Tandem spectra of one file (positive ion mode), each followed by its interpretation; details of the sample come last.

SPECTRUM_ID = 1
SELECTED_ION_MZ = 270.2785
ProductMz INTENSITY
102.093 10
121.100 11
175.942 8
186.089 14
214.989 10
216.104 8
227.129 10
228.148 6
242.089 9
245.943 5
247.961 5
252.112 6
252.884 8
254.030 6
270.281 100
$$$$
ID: Tentative composition C17H36NO+. A better scan would help confirm this. It comes off at 606 s.

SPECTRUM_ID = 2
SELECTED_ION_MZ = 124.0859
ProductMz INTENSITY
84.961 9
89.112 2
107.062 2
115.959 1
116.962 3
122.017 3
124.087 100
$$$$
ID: Tentative composition C6H10N3+. A better scan would help confirm this. It comes off at 609 s.

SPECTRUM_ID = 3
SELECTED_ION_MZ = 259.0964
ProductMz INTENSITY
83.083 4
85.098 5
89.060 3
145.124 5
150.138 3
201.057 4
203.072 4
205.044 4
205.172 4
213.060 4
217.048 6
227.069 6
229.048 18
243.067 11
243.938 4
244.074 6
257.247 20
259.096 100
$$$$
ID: The ion is C15H15O4+. It comes off at 604 s.

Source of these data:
Organism or sample type: Citrus sinensis
Instrument: maXis 4G
Preparation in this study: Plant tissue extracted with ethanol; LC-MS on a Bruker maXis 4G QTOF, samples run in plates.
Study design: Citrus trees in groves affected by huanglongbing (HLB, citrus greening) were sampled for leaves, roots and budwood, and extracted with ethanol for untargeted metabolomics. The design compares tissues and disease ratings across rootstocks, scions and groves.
Run details: hlb disease rating: 1.5; material: Leaf; genotype: rootstock: Swingle; health: Survivor; strain: Hamlin
Study: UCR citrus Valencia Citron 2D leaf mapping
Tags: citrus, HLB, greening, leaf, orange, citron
